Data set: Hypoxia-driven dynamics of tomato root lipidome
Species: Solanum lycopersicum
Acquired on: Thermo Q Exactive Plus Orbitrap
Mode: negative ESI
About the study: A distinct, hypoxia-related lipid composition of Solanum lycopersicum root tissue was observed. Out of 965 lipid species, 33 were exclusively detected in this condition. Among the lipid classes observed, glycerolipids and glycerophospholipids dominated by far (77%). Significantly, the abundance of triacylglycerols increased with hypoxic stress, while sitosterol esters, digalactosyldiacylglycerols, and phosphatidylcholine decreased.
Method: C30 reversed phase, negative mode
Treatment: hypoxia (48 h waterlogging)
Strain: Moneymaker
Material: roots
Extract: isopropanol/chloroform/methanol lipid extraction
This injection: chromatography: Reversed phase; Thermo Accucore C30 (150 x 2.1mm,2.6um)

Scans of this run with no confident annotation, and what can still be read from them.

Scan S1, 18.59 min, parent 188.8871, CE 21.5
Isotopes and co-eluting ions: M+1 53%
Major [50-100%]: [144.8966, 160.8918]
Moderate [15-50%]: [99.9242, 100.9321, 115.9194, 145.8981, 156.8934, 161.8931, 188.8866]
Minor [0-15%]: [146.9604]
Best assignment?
Reads as inorganic or metal-containing ion. Confidence 0.80.

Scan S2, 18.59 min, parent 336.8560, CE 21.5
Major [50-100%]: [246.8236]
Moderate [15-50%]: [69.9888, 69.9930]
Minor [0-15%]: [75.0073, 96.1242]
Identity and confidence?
Reads as inorganic or metal-containing ion. A better scan would help confirm this. Confidence 0.78.

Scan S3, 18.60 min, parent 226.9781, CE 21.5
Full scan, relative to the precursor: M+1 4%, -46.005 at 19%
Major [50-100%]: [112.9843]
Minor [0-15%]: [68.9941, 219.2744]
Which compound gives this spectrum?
Reads as inorganic or metal-containing ion. A better scan would help confirm this. Confidence 0.78.

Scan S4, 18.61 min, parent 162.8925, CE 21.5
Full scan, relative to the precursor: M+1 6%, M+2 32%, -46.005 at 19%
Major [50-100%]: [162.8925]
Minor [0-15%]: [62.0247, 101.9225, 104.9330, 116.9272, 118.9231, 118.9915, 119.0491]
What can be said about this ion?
Reads as inorganic or metal-containing ion. A better scan would help confirm this. Confidence 0.78.

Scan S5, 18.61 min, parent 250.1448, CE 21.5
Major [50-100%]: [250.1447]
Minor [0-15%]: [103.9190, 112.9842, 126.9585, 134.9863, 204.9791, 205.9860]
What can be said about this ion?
Reads as inorganic or metal-containing ion. Confidence 0.80.

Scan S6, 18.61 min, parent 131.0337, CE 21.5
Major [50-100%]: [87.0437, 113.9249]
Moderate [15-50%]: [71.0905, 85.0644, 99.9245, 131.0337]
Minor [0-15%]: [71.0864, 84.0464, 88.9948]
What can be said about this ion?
Precursor loses CO2 to 87.0437. The spectrum may be mixed.

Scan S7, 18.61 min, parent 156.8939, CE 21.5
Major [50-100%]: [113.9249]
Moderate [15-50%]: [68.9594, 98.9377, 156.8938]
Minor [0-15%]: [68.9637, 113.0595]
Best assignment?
Reads as inorganic or metal-containing ion. Confidence 0.80. The spectrum may be mixed.

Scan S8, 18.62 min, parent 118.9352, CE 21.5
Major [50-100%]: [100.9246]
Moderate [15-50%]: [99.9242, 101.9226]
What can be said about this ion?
Reads as inorganic or metal-containing ion. A better scan would help confirm this. Confidence 0.78. The spectrum may be mixed.
